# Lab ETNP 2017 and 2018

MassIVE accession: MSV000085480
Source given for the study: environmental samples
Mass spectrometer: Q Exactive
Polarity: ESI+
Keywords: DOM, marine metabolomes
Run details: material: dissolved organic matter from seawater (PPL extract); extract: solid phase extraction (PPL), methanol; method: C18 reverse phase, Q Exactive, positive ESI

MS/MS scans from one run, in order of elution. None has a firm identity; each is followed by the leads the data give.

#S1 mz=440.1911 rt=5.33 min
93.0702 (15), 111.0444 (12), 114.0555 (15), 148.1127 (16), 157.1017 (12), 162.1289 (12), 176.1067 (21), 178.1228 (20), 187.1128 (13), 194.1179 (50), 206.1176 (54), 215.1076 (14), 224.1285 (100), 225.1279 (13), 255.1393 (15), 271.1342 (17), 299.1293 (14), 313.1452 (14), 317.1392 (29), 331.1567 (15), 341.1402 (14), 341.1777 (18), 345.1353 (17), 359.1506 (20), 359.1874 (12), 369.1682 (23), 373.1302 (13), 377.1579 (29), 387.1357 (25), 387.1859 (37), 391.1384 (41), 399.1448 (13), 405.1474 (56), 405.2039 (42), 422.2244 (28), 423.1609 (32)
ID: Ion formula probably C21H30NO9+.
Peak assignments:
  391.1384 = C20H23O8+ (CH7NO lost)
  359.1506 = C20H23O6+ (CH7NO3 lost)
  317.1392 = C18H21O5+ (C3H9NO4 lost)
  225.1279 = C16H17O+
  224.1285 = C12H18NO3+
  215.1076 = C14H15O2+
  206.1176 = C12H16NO2+
  194.1179 = C11H16NO2+
  187.1128 = C13H15O+
  178.1228 = C11H16NO+
  176.1067 = C11H14NO+
  157.1017 = C12H13+
  111.0444 = C6H7O2+
  93.0702 = C7H9+

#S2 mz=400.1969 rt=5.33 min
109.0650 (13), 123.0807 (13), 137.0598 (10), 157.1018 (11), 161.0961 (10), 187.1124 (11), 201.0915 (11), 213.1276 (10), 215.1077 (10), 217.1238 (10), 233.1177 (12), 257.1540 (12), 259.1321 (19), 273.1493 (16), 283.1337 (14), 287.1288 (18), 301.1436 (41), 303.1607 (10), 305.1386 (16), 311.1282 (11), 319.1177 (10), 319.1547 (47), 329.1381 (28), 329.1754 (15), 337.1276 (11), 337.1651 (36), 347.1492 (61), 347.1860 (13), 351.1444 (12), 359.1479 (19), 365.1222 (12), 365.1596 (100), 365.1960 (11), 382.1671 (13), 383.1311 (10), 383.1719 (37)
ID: Ion C19H30NO8+, likely [M+NH4]+ of C19H26O8; structure open. This scan alone may not settle the call.
Peak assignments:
  365.1596 = C19H25O7+ (H2O + NH3 lost)
  351.1444 = C18H23O7+ (CH7NO lost)
  347.1492 = C19H23O6+ (2 H2O + NH3 lost)
  337.1651 = C18H25O6+ (CH5NO2 lost)
  337.1276 = C17H21O7+ (C2H9NO lost)
  329.1381 = C19H21O5+ (H9NO3 lost)
  319.1547 = C18H23O5+ (CH7NO3 lost)
  319.1177 = C17H19O6+ (C2H11NO2 lost)
  311.1282 = C19H19O4+ (H11NO4 lost)
  305.1386 = C17H21O5+ (C2H9NO3 lost)
  301.1436 = C18H21O4+ (CH9NO4 lost)
  287.1288 = C17H19O4+ (C2H11NO4 lost)
  283.1337 = C18H19O3+ (CH11NO5 lost)
  273.1493 = C17H21O3+ (C2H9NO5 lost)
  259.1321 = C16H19O3+ (C3H11NO5 lost)
  257.1540 = C17H21O2+ (C2H9NO6 lost)
  233.1177 = C14H17O3+ (C5H13NO5 lost)
  215.1077 = C14H15O2+ (C5H15NO6 lost)
  213.1276 = C15H17O+ (C4H13NO7 lost)
  201.0915 = C13H13O2+ (C6H17NO6 lost)
  187.1124 = C13H15O+
  161.0961 = C11H13O+
  157.1018 = C12H13+
  137.0598 = C8H9O2+
  123.0807 = C8H11O+
  109.0650 = C7H9O+

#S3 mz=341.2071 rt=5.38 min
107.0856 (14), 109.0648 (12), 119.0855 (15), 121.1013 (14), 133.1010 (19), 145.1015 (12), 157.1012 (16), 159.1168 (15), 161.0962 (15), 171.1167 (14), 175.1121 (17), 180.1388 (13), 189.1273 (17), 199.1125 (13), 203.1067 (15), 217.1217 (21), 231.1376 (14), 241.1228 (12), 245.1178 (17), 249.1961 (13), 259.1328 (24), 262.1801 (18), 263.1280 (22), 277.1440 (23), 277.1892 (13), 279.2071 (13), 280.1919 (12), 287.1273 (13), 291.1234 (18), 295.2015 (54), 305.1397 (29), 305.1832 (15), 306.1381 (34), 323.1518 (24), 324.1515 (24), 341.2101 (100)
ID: Neutral losses: CH2O2 to 295.2015. Low-mass fragments fit 171.1167 C13H15+, 159.1168 C12H15+, 157.1012 C12H13+, 145.1015 C11H13+, 133.1010 C10H13+, 121.1013 C9H13+, 119.0855 C9H11+, 109.0648 C7H9O+, 107.0856 C8H11+. Formula: undetermined. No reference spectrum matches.

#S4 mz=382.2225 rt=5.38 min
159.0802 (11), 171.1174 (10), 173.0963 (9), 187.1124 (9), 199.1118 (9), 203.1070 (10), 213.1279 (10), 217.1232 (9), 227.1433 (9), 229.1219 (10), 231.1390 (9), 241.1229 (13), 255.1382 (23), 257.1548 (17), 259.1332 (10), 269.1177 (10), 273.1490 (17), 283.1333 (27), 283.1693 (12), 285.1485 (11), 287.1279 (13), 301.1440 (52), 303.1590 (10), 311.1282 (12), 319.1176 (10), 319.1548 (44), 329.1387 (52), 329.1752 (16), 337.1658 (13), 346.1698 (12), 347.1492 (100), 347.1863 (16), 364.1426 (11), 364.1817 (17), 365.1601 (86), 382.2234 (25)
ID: Ion C20H32NO6+, likely [M+NH4]+ of C20H28O6; structure open.

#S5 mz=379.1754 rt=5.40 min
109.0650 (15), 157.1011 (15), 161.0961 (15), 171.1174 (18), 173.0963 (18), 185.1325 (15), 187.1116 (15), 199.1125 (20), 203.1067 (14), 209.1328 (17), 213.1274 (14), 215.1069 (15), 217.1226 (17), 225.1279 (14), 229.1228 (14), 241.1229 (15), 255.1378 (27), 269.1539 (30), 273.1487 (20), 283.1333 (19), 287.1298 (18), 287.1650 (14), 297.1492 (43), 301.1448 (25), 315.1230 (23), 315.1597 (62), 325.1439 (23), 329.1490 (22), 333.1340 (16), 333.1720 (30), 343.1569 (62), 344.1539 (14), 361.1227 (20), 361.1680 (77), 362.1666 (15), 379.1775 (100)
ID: Ion C20H27O7+, likely [M+H]+ of C20H26O7; structure open.
Peak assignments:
  379.1775 = C20H27O7+ precursor
  333.1340 = C18H21O6+ (C2H6O lost)
  325.1439 = C20H21O4+ (3 H2O lost)
  315.1597 = C19H23O4+ (CH2O2 + H2O lost)
  315.1230 = C18H19O5+ (C2H8O2 lost)
  301.1448 = C18H21O4+ (C2H6O3 lost)
  297.1492 = C19H21O3+ (CH6O4 lost)
  287.1650 = C18H23O3+ (C2H4O4 lost)
  283.1333 = C18H19O3+ (C2H8O4 lost)
  273.1487 = C17H21O3+ (C3H6O4 lost)
  269.1539 = C18H21O2+ (C2H6O5 lost)
  255.1378 = C17H19O2+ (C3H8O5 lost)
  241.1229 = C16H17O2+ (C4H10O5 lost)
  229.1228 = C15H17O2+ (C5H10O5 lost)
  225.1279 = C16H17O+ (C4H10O6 lost)
  217.1226 = C14H17O2+ (C6H10O5 lost)
  215.1069 = C14H15O2+ (C6H12O5 lost)
  213.1274 = C15H17O+ (C5H10O6 lost)
  209.1328 = C16H17+ (C4H10O7 lost)
  203.1067 = C13H15O2+ (C7H12O5 lost)
  199.1125 = C14H15O+ (C6H12O6 lost)
  187.1116 = C13H15O+ (C7H12O6 lost)
  185.1325 = C14H17+ (C6H10O7 lost)
  173.0963 = C12H13O+
  171.1174 = C13H15+
  161.0961 = C11H13O+
  157.1011 = C12H13+
  109.0650 = C7H9O+

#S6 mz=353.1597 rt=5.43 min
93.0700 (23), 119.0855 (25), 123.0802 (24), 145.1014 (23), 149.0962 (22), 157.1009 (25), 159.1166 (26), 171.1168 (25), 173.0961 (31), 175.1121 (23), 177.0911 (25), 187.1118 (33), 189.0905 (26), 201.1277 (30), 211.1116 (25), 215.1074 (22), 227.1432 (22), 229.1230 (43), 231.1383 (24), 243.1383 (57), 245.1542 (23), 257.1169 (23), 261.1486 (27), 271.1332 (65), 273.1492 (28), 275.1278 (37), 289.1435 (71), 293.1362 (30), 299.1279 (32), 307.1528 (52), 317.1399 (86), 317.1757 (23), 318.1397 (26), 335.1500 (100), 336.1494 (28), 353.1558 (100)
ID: Neutral losses: H2O to 335.1500, 2 H2O to 317.1399, 3 H2O to 299.1279, CH2O2 + H2O to 289.1435. Low-mass fragments fit 171.1168 C13H15+, 159.1166 C12H15+, 157.1009 C12H13+, 149.0962 C10H13O+, 145.1014 C11H13+, 123.0802 C8H11O+, 119.0855 C9H11+, 93.0700 C7H9+. Formula: undetermined. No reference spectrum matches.

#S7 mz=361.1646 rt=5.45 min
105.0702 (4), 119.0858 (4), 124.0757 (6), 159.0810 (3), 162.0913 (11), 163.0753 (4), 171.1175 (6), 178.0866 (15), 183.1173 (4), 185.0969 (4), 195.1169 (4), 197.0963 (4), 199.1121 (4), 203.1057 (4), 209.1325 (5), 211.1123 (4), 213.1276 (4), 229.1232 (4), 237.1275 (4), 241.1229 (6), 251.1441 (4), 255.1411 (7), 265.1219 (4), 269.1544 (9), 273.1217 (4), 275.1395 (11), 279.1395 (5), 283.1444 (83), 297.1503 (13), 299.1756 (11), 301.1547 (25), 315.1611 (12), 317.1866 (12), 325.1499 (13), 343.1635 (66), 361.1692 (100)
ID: Low-mass fragments fit 171.1175 C13H15+, 124.0757 C7H10NO+. Formula: undetermined. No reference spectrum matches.

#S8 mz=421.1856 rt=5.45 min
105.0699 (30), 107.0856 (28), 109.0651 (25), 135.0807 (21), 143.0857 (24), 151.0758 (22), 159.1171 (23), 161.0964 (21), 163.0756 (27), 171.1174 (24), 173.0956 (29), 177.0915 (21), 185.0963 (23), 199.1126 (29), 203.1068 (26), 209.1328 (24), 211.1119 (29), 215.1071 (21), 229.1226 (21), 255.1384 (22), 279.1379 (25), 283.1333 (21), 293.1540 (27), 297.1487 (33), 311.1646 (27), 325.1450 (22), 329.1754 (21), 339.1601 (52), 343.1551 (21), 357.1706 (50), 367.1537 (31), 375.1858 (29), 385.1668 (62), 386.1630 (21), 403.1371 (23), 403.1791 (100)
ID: Neutral losses: 3 H2O to 367.1537, CH2O2 + H2O to 357.1706. Low-mass fragments fit 171.1174 C13H15+, 159.1171 C12H15+, 151.0758 C9H11O2+, 143.0857 C11H11+, 135.0807 C9H11O+, 109.0651 C7H9O+, 107.0856 C8H11+, 105.0699 C8H9+. Formula: undetermined. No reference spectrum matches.

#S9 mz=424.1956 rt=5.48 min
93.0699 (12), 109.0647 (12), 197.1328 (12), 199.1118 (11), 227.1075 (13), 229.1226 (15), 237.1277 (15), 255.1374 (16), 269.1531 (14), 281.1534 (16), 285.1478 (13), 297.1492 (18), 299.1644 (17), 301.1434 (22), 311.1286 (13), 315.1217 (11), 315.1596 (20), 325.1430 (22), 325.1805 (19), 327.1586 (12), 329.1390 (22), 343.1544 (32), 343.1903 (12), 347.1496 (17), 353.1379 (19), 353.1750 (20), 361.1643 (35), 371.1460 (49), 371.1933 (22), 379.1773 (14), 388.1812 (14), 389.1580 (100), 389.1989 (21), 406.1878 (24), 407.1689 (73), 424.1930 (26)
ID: Composition C21H30NO8+; not identified further.
Peak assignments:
  424.1930 = C21H30NO8+ precursor
  406.1878 = C21H28NO7+ (H2O lost)
  371.1933 = C18H29NO7+•
  361.1643 = C20H25O6+ (CH5NO2 lost)
  353.1379 = C21H21O5+ (H9NO3 lost)
  347.1496 = C19H23O6+ (C2H7NO2 lost)
  343.1544 = C20H23O5+ (CH7NO3 lost)
  329.1390 = C19H21O5+ (C2H9NO3 lost)
  327.1586 = C20H23O4+ (CH7NO4 lost)
  325.1430 = C20H21O4+ (CH9NO4 lost)
  315.1596 = C19H23O4+ (C2H7NO4 lost)
  311.1286 = C19H19O4+ (C2H11NO4 lost)
  301.1434 = C18H21O4+ (C3H9NO4 lost)
  299.1644 = C19H23O3+ (C2H7NO5 lost)
  297.1492 = C19H21O3+ (C2H9NO5 lost)
  285.1478 = C18H21O3+ (C3H9NO5 lost)
  281.1534 = C19H21O2+ (C2H9NO6 lost)
  269.1531 = C18H21O2+ (C3H9NO6 lost)
  255.1374 = C17H19O2+ (C4H11NO6 lost)
  229.1226 = C15H17O2+ (C6H13NO6 lost)
  227.1075 = C15H15O2+ (C6H15NO6 lost)
  199.1118 = C14H15O+
  197.1328 = C15H17+
  109.0647 = C7H9O+
  93.0699 = C7H9+

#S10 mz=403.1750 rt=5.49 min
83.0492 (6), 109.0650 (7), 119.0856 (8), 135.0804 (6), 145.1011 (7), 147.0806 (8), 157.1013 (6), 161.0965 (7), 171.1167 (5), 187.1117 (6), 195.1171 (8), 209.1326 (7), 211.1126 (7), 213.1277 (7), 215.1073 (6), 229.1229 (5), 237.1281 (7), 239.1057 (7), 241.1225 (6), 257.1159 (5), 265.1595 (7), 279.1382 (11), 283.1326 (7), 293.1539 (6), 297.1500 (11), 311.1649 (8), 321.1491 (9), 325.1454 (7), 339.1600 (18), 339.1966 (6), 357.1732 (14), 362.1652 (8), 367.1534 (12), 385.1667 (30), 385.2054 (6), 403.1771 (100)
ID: Ion formula probably C22H27O7+. Another ion of the same compound would help confirm this.
Peak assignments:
  403.1771 = C22H27O7+ precursor
  367.1534 = C22H23O5+ (2 H2O lost)
  339.1600 = C21H23O4+ (CH2O2 + H2O lost)
  321.1491 = C21H21O3+ (CH6O4 lost)
  311.1649 = C20H23O3+ (C2H4O4 lost)
  293.1539 = C20H21O2+ (C2H6O5 lost)
  283.1326 = C18H19O3+ (C4H8O4 lost)
  279.1382 = C19H19O2+ (C3H8O5 lost)
  265.1595 = C19H21O+ (C3H6O6 lost)
  241.1225 = C16H17O2+ (C6H10O5 lost)
  237.1281 = C17H17O+ (C5H10O6 lost)
  229.1229 = C15H17O2+ (C7H10O5 lost)
  215.1073 = C14H15O2+ (C8H12O5 lost)
  213.1277 = C15H17O+ (C7H10O6 lost)
  211.1126 = C15H15O+ (C7H12O6 lost)
  209.1326 = C16H17+ (C6H10O7 lost)
  195.1171 = C15H15+
  187.1117 = C13H15O+
  171.1167 = C13H15+
  161.0965 = C11H13O+
  157.1013 = C12H13+
  147.0806 = C10H11O+
  145.1011 = C11H13+
  135.0804 = C9H11O+
  119.0856 = C9H11+
  109.0650 = C7H9O+
  83.0492 = C5H7O+

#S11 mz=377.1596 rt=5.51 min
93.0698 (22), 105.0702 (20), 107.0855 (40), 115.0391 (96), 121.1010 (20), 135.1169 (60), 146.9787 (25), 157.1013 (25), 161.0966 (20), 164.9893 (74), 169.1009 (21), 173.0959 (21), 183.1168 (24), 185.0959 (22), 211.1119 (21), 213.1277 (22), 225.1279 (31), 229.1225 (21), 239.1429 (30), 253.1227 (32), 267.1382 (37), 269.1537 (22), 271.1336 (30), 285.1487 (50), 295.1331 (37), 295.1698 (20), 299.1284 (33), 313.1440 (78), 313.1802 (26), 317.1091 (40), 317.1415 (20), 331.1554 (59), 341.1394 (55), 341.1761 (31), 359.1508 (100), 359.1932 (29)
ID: Ion C20H25O7+, likely [M+H]+ of C20H24O7; structure open.
Structure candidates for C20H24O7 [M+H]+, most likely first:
  Ailanthone, C=C1C(O)C2(O)OCC34C(CC5C(C)=CC(=O)C(O)C5(C)C23)OC(=O)CC14: 0.44
  Shinjudilactone, CC1=CC(=O)C(O)C2(C)C1CC1OC(=O)CC3C(C)C4(O)C(=O)OCC13C42: 0.12
  not listed: 0.44
Peak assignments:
  341.1394 = C20H21O5+ (2 H2O lost)
  331.1554 = C19H23O5+ (CH2O2 lost)
  313.1440 = C19H21O4+ (CH2O2 + H2O lost)
  299.1284 = C18H19O4+ (C2H6O3 lost)
  295.1331 = C19H19O3+ (CH6O4 lost)
  285.1487 = C18H21O3+ (C2H4O4 lost)
  271.1336 = C17H19O3+ (C3H6O4 lost)
  269.1537 = C18H21O2+ (C2H4O5 lost)
  267.1382 = C18H19O2+ (C2H6O5 lost)
  253.1227 = C17H17O2+ (C3H8O5 lost)
  239.1429 = C17H19O+ (C3H6O6 lost)
  229.1225 = C15H17O2+ (C5H8O5 lost)
  225.1279 = C16H17O+ (C4H8O6 lost)
  213.1277 = C15H17O+ (C5H8O6 lost)
  211.1119 = C15H15O+ (C5H10O6 lost)
  185.0959 = C13H13O+ (C7H12O6 lost)
  183.1168 = C14H15+ (C6H10O7 lost)
  173.0959 = C12H13O+
  169.1009 = C13H13+
  161.0966 = C11H13O+
  157.1013 = C12H13+
  135.1169 = C10H15+
  121.1010 = C9H13+
  115.0391 = C5H7O3+
  107.0855 = C8H11+
  105.0702 = C8H9+
  93.0698 = C7H9+

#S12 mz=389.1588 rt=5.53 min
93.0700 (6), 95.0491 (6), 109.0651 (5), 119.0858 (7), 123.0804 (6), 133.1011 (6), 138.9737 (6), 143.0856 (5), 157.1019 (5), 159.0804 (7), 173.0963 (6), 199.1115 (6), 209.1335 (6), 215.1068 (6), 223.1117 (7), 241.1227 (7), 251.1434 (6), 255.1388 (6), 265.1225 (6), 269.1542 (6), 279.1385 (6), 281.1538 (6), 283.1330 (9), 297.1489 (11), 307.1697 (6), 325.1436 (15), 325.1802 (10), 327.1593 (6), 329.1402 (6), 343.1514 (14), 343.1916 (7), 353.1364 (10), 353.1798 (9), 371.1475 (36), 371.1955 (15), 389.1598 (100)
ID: Ion formula probably C21H25O7+. Another ion of the same compound would help confirm this.
Peak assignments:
  389.1598 = C21H25O7+ precursor
  327.1593 = C20H23O4+ (CH2O3 lost)
  325.1436 = C20H21O4+ (CH2O2 + H2O lost)
  297.1489 = C19H21O3+ (C2H4O4 lost)
  283.1330 = C18H19O3+ (C3H6O4 lost)
  281.1538 = C19H21O2+ (C2H4O5 lost)
  279.1385 = C19H19O2+ (C2H6O5 lost)
  269.1542 = C18H21O2+ (C3H4O5 lost)
  265.1225 = C18H17O2+ (C3H8O5 lost)
  255.1388 = C17H19O2+ (C4H6O5 lost)
  251.1434 = C18H19O+ (C3H6O6 lost)
  241.1227 = C16H17O2+ (C5H8O5 lost)
  223.1117 = C16H15O+ (C5H10O6 lost)
  215.1068 = C14H15O2+ (C7H10O5 lost)
  209.1335 = C16H17+ (C5H8O7 lost)
  199.1115 = C14H15O+ (C7H10O6 lost)
  173.0963 = C12H13O+
  159.0804 = C11H11O+
  157.1019 = C12H13+
  143.0856 = C11H11+
  133.1011 = C10H13+
  123.0804 = C8H11O+
  119.0858 = C9H11+
  109.0651 = C7H9O+
  95.0491 = C6H7O+
  93.0700 = C7H9+

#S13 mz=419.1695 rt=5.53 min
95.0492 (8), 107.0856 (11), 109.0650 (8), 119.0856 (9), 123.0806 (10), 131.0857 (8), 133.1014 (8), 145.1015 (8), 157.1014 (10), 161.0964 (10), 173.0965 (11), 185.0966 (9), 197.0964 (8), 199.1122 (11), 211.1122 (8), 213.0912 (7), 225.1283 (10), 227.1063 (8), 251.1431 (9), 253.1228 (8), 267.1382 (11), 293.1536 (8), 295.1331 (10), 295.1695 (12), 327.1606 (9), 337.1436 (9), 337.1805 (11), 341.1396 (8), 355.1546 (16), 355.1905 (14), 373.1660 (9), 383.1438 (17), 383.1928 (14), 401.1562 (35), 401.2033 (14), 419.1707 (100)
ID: Composition C22H27O8+; not identified further.
Peak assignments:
  419.1707 = C22H27O8+ precursor
  373.1660 = C21H25O6+ (CH2O2 lost)
  355.1546 = C21H23O5+ (CH2O2 + H2O lost)
  341.1396 = C20H21O5+ (C2H6O3 lost)
  337.1436 = C21H21O4+ (CH6O4 lost)
  327.1606 = C20H23O4+ (C2H4O4 lost)
  295.1695 = C20H23O2+ (C2H4O6 lost)
  295.1331 = C19H19O3+ (C3H8O5 lost)
  293.1536 = C20H21O2+ (C2H6O6 lost)
  267.1382 = C18H19O2+ (C4H8O6 lost)
  253.1228 = C17H17O2+ (C5H10O6 lost)
  251.1431 = C18H19O+ (C4H8O7 lost)
  227.1063 = C15H15O2+ (C7H12O6 lost)
  225.1283 = C16H17O+ (C6H10O7 lost)
  213.0912 = C14H13O2+
  211.1122 = C15H15O+
  199.1122 = C14H15O+
  197.0964 = C14H13O+
  185.0966 = C13H13O+
  173.0965 = C12H13O+
  161.0964 = C11H13O+
  157.1014 = C12H13+
  145.1015 = C11H13+
  133.1014 = C10H13+
  131.0857 = C10H11+
  123.0806 = C8H11O+
  119.0856 = C9H11+
  109.0650 = C7H9O+
  107.0856 = C8H11+
  95.0492 = C6H7O+

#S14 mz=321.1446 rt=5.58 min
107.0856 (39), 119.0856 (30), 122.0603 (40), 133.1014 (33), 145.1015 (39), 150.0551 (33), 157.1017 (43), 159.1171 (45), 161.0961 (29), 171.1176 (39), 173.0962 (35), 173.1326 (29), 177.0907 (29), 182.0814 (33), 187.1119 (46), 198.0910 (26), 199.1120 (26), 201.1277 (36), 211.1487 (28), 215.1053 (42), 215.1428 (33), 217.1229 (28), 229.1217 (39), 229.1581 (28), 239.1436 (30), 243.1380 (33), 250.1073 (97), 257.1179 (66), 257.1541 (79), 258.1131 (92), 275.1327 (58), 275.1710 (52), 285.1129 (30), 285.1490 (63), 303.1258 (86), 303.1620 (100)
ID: Low-mass fragments fit 173.1326 C13H17+, 159.1171 C12H15+, 157.1017 C12H13+, 145.1015 C11H13+, 133.1014 C10H13+, 122.0603 C7H8NO+, 119.0856 C9H11+, 107.0856 C8H11+. Formula: undetermined. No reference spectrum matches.

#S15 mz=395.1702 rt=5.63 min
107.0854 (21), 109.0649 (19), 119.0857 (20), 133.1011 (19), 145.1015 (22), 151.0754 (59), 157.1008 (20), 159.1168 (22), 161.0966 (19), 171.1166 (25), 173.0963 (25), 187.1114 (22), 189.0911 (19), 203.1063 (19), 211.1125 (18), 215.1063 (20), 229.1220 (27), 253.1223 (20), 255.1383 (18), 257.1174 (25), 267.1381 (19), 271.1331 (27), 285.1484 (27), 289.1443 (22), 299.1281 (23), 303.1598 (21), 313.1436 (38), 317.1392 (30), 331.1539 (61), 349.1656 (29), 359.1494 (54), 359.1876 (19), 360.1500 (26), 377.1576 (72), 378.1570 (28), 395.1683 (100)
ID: Ion C20H27O8+, likely [M+H]+ of C20H26O8; structure open.
Peak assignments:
  395.1683 = C20H27O8+ precursor
  359.1494 = C20H23O6+ (2 H2O lost)
  349.1656 = C19H25O6+ (CH2O2 lost)
  331.1539 = C19H23O5+ (CH2O2 + H2O lost)
  317.1392 = C18H21O5+ (C2H6O3 lost)
  313.1436 = C19H21O4+ (CH6O4 lost)
  303.1598 = C18H23O4+ (C2H4O4 lost)
  299.1281 = C18H19O4+ (C2H8O4 lost)
  289.1443 = C17H21O4+ (C3H6O4 lost)
  285.1484 = C18H21O3+ (C2H6O5 lost)
  271.1331 = C17H19O3+ (C3H8O5 lost)
  267.1381 = C18H19O2+ (C2H8O6 lost)
  257.1174 = C16H17O3+ (C4H10O5 lost)
  255.1383 = C17H19O2+ (C3H8O6 lost)
  253.1223 = C17H17O2+ (C3H10O6 lost)
  229.1220 = C15H17O2+ (C5H10O6 lost)
  215.1063 = C14H15O2+ (C6H12O6 lost)
  211.1125 = C15H15O+ (C5H12O7 lost)
  203.1063 = C13H15O2+ (C7H12O6 lost)
  189.0911 = C12H13O2+
  187.1114 = C13H15O+
  173.0963 = C12H13O+
  171.1166 = C13H15+
  161.0966 = C11H13O+
  159.1168 = C12H15+
  157.1008 = C12H13+
  151.0754 = C9H11O2+
  145.1015 = C11H13+
  133.1011 = C10H13+
  119.0857 = C9H11+
  109.0649 = C7H9O+
  107.0854 = C8H11+
